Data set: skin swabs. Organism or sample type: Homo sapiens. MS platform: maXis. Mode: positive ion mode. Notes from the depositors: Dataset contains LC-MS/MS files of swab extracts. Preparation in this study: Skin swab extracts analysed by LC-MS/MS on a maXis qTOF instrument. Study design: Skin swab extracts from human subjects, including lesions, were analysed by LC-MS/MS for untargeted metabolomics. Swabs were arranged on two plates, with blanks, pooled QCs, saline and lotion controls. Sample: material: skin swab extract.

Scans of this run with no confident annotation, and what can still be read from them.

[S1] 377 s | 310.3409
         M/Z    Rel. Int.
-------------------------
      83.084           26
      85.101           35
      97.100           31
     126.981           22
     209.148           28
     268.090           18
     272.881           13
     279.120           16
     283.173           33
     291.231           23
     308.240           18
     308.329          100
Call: Fragments with one fitting formula: 97.100 C7H13+, 85.101 C6H13+, 83.084 C6H11+.

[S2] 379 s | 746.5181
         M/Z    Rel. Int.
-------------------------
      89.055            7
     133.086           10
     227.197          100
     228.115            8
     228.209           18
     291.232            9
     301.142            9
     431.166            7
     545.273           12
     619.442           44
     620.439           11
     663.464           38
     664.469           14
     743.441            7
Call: Ion formula probably C36H76NO14+. A better scan would help confirm this. Confidence 0.79.
Annotated peaks: 663.464 C35H67O11+ (loss of CH9NO3) | 619.442 C33H63O10+ | 301.142 C18H21O4+ | 291.232 C19H31O2+ | 133.086 C6H13O3+

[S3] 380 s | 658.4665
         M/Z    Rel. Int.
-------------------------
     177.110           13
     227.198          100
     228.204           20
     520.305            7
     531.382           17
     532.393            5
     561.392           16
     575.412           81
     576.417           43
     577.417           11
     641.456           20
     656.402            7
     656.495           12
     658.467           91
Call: Ion formula probably C32H68NO12+. A better scan would help confirm this. Confidence 0.72.
Candidates for C32H64O12 [M+NH4]+, with the chance of each: CCCCCCCCCCCC(=O)OCCOCCOCCOCCOCCOCCOCCOCCOCCOCCO, p=0.44 | none of these, p=0.56
Annotated peaks: 658.467 C32H68NO12+ precursor | 575.412 C31H59O9+ (loss of CH9NO3) | 561.392 C30H57O9+ (loss of C2H11NO3) | 531.382 C29H55O8+ | 227.198 C14H27O2+ | 177.110 C8H17O4+

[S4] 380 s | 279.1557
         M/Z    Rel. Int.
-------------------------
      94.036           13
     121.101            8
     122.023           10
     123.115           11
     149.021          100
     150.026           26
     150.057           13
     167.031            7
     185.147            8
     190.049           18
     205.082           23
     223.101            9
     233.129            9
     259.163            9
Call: The ion is C16H23O4+. A better scan would help confirm this. Some main peaks are unassigned, so the spectrum may be mixed.

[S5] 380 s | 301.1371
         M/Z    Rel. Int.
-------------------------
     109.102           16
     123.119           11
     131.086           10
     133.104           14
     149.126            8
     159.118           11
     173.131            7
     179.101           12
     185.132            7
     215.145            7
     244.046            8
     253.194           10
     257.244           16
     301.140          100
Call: The ion is C16H22NaO4+. This ion alone may not settle the call.

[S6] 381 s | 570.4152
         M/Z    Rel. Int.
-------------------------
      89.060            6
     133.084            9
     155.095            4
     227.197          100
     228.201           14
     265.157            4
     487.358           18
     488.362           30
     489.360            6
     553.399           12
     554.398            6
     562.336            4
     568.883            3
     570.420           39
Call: The ion is C28H60NO10+.

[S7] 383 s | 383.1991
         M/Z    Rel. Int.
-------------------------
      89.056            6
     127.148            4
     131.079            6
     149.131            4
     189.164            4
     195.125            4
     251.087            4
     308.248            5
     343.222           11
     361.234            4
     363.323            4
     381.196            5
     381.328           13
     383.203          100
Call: Ion formula probably C18H32NaO7+. This ion alone may not settle the call.

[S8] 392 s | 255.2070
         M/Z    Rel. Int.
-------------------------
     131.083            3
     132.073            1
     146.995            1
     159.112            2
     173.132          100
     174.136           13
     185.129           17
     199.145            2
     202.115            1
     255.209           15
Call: Tentative formulas, best first: C14H27N2O2+ (score 0.80, explains 87%). Under C14H27N2O2+: assigned ions: 185.129 C9H17N2O2+, 173.132 C13H17+.
